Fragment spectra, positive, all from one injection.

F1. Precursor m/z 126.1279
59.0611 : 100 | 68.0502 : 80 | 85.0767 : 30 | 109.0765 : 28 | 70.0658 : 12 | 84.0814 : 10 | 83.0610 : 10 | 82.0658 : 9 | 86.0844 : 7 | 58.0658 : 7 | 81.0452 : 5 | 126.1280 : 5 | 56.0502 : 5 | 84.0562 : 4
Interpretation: Ion C8H16N+, likely [M+H]+ of C8H15N; structure open. Eluted at 17.3 min.

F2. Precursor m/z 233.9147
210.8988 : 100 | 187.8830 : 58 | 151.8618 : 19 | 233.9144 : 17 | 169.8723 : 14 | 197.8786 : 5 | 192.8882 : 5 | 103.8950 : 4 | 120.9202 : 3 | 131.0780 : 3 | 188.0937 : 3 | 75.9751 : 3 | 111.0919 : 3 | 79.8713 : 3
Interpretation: Likely inorganic or metal-containing ion. (p = 0.80). Eluted at 17.3 min.

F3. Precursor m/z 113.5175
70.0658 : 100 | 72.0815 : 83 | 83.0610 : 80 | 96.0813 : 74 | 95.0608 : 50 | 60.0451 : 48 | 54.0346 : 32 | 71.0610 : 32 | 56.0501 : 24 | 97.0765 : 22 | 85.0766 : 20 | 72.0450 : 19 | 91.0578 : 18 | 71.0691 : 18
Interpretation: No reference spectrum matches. No formula scored well. Eluted at 17.3 min.

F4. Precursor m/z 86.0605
86.0606 : 100 C4H8NO+ precursor | 58.0659 : 65 C3H8N+ | 71.0736 : 38 | 69.0535 : 15 | 69.0579 : 12 | 71.0610 : 9 | 55.0186 : 6 C3H3O+ | 59.0692 : 5 | 56.0502 : 5 C3H6N+
Interpretation: Ion C4H8NO+, likely [M+H]+ of C4H7NO; structure open. (p = 0.84). Eluted at 17.4 min.
Possible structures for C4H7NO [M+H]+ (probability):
  Methacrylamide, C=C(C)C(N)=O: 0.15
  other: 0.85

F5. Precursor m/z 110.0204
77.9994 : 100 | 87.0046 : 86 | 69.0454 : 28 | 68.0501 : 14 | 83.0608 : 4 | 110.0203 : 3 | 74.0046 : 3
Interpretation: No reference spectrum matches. No formula scored well. Eluted at 17.4 min.

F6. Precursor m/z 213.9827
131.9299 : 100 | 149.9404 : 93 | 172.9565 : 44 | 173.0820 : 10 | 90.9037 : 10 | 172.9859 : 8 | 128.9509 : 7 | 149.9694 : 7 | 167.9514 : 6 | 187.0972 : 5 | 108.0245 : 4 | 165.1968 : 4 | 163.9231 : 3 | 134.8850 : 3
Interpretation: Likely inorganic or metal-containing ion. (p = 0.80). Eluted at 17.4 min.

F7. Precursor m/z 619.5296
341.3046 : 100 | 335.2578 : 69 | 261.2212 : 67 C18H29O+ | 95.0859 : 29 C7H11+ | 81.0705 : 25 C6H9+ | 601.5179 : 24 | 109.1015 : 23 C8H13+ | 67.0549 : 20 C5H7+ | 57.0705 : 17 C4H9+ | 123.1170 : 16 C9H15+ | 135.1169 : 15 C10H15+ | 71.0862 : 14 C5H11+ | 317.2471 : 12 | 79.0549 : 11 C6H7+
Interpretation: The ion is C39H71O5+. Class: Glycerolipids. (p = 1.00). Eluted at 17.4 min.

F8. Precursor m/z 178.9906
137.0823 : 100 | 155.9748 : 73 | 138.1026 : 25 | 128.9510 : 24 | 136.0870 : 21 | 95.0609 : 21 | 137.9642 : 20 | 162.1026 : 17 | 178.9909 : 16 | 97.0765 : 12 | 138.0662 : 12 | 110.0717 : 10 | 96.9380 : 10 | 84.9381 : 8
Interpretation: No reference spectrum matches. No formula scored well. Eluted at 17.5 min.

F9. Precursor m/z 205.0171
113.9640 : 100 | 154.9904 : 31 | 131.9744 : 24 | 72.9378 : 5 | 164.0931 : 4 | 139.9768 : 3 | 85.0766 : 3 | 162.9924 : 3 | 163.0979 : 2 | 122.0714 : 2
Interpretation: Likely inorganic or metal-containing ion. (p = 0.80). Eluted at 17.5 min.

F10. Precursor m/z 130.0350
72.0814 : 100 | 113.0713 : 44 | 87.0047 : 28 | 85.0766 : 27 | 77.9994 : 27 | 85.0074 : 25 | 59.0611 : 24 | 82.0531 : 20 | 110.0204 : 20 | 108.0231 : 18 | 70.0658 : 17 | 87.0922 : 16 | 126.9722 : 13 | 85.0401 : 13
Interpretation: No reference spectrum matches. No formula scored well. By mass alone: 59.0611 C2H7N2+. Eluted at 17.5 min.

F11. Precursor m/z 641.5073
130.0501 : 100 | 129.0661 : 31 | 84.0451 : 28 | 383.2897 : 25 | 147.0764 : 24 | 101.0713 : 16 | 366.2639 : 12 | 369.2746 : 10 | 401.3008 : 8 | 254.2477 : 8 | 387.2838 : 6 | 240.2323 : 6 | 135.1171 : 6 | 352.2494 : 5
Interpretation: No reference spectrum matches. No formula scored well. By mass alone: 147.0764 C5H11N2O3+, 135.1171 C10H15+, 130.0501 C5H8NO3+, 129.0661 C5H9N2O2+, 101.0713 C4H9N2O+, 84.0451 C4H6NO+. Eluted at 17.6 min.

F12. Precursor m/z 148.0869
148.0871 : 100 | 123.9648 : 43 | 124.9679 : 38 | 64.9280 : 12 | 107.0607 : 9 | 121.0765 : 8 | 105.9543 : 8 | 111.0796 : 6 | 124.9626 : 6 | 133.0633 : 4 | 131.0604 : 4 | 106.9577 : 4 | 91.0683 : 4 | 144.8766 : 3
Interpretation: Ion formula probably C8H10N3+. Eluted at 17.6 min.

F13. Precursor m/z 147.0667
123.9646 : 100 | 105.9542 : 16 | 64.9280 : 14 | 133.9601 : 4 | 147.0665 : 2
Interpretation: Ion formula probably C7H7N4+. Possibly formed in the source. Some main peaks are unassigned, so the spectrum may be mixed. Eluted at 17.6 min.

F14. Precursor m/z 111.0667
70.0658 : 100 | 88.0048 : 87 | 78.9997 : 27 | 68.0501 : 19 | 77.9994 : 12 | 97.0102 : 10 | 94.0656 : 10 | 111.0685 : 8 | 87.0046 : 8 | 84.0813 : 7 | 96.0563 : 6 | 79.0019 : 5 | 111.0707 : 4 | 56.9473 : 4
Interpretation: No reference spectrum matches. No formula scored well. By mass alone: 96.0563 C4H6N3+, 94.0656 C6H8N+, 70.0658 C4H8N+, 68.0501 C4H6N+. Eluted at 17.6 min.

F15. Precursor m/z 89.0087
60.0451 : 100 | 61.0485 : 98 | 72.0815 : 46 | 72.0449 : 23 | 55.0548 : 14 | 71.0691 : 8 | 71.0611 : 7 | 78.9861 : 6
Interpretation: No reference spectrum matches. No formula scored well. Eluted at 17.6 min.

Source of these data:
Instrument: Q Exactive
Run type: blank
Method: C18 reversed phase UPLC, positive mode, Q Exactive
Study: Massive Cotton pos gutcontent faeces
Accession: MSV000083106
